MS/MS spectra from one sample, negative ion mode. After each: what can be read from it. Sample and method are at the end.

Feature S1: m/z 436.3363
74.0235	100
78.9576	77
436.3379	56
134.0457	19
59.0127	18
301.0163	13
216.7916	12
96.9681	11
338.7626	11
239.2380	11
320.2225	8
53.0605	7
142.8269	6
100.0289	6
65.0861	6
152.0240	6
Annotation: Small ions: 74.0235 C2H4NO2-, 59.0127 C2H3O2-. Often a marker: 74.0235 (glycinate); isomers are possible.

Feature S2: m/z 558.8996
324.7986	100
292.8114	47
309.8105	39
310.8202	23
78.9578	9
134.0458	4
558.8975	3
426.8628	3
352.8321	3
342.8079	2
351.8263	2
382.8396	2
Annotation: Reads as inorganic or metal-containing ion.

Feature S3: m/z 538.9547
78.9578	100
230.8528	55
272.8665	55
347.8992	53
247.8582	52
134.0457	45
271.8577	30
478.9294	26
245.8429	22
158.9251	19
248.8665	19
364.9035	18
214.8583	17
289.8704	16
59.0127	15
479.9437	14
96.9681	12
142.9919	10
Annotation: Reads as inorganic or metal-containing ion.

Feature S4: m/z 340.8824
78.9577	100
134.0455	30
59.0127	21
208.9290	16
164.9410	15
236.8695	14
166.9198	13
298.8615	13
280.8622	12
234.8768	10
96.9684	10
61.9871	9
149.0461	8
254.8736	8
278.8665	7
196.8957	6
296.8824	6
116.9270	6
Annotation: Reads as inorganic or metal-containing ion.

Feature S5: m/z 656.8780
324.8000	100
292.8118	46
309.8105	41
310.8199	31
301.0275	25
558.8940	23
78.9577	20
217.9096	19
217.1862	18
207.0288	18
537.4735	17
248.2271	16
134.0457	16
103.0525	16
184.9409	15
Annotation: Reads as inorganic or metal-containing ion.

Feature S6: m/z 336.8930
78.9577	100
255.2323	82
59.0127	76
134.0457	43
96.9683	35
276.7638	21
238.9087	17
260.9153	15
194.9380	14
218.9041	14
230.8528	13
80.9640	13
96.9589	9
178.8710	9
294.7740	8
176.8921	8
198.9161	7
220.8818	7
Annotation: Reads as inorganic or metal-containing ion.

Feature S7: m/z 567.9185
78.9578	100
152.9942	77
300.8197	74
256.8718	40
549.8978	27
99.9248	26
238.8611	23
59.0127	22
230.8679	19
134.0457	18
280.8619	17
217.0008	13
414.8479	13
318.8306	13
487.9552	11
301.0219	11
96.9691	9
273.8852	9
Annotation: Reads as inorganic or metal-containing ion.

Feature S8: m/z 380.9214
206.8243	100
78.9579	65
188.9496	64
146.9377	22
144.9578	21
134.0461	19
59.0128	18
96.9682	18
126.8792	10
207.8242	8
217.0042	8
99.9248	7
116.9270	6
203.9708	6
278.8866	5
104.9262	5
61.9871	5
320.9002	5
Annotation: Reads as inorganic or metal-containing ion.

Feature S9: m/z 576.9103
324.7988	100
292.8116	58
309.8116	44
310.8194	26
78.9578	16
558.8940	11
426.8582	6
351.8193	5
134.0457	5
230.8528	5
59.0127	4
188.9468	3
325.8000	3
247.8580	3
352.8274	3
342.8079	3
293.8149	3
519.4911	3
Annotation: Reads as inorganic or metal-containing ion.

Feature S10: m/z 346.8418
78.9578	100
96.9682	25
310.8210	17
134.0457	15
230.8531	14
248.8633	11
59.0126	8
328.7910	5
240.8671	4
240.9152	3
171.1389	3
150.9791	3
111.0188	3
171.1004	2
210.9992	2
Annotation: Reads as inorganic or metal-containing ion.

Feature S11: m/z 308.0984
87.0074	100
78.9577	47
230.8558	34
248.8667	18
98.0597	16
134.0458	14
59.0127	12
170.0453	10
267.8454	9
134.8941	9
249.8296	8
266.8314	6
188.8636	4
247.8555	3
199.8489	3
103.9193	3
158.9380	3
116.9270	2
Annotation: Ion formula probably C12H14N5O5-. This ion alone may not settle the call.
Peaks: 59.0127 = C2H3O2-; 87.0074 = C3H3O3-; 98.0597 = C5H8NO-

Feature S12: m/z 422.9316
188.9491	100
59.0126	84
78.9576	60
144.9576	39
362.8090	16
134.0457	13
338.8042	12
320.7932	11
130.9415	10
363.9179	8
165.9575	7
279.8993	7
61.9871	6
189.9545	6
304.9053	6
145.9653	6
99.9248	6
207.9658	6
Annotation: Reads as inorganic or metal-containing ion.

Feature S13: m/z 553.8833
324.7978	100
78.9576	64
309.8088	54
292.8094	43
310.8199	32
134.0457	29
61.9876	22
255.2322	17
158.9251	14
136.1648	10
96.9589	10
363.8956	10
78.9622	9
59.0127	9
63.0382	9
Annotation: Reads as inorganic or metal-containing ion.

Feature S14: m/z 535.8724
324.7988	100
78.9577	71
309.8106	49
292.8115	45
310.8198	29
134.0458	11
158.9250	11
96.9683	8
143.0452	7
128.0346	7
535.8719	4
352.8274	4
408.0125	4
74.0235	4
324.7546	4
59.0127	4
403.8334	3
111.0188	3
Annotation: Reads as inorganic or metal-containing ion.

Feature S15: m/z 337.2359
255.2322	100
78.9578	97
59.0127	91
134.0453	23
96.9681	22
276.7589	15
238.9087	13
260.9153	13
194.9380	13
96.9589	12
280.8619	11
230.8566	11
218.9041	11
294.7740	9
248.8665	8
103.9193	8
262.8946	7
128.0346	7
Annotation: Small ions: 128.0346 C5H6NO3-, 59.0127 C2H3O2-.

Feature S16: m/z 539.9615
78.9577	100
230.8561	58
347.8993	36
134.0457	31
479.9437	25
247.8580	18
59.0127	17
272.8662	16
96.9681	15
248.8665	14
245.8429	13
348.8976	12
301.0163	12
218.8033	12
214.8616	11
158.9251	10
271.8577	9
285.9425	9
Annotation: Reads as inorganic or metal-containing ion.

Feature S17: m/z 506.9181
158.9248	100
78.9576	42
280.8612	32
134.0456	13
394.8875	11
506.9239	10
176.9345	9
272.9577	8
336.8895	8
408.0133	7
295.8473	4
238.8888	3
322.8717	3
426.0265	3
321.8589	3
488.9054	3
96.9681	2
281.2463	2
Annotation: Reads as inorganic or metal-containing ion.

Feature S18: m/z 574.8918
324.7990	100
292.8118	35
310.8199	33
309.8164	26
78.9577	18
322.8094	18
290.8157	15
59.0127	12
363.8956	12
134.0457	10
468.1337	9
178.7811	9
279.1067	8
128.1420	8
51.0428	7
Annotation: Reads as inorganic or metal-containing ion.

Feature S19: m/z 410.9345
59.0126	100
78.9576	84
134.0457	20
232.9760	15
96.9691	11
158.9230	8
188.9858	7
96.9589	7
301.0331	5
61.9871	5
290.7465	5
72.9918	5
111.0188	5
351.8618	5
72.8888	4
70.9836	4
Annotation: Reads as inorganic or metal-containing ion.

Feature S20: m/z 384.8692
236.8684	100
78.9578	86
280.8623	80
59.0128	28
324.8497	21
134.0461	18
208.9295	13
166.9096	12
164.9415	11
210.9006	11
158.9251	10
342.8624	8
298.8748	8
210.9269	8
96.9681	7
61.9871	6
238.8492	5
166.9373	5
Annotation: Reads as inorganic or metal-containing ion.

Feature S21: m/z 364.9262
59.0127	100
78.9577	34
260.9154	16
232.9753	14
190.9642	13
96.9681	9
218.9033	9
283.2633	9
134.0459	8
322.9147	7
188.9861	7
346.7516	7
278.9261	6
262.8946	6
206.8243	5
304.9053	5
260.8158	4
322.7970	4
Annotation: Reads as inorganic or metal-containing ion.

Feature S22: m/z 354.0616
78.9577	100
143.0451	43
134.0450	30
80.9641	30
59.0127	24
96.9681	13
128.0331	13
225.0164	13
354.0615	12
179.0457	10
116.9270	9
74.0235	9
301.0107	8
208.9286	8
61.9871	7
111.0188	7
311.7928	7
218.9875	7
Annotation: Ion formula probably C10H16N3O9S-.

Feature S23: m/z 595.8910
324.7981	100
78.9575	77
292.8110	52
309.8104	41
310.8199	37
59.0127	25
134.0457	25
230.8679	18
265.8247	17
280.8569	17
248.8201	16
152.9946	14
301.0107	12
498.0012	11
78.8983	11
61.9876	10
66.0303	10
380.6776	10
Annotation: Reads as inorganic or metal-containing ion.

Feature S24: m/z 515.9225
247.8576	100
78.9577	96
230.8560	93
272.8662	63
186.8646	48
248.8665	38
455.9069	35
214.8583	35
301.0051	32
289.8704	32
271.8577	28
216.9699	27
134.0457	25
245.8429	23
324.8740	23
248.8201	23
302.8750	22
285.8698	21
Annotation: Reads as inorganic or metal-containing ion.

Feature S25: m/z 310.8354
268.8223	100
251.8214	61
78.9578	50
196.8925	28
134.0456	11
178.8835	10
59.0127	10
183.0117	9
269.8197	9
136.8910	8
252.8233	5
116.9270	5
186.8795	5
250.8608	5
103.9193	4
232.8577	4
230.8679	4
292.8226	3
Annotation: Reads as inorganic or metal-containing ion.

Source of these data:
Species named by the depositors: Rattus norvegicus
Instrument: Thermo Q Exactive HF-X Orbitrap
Method: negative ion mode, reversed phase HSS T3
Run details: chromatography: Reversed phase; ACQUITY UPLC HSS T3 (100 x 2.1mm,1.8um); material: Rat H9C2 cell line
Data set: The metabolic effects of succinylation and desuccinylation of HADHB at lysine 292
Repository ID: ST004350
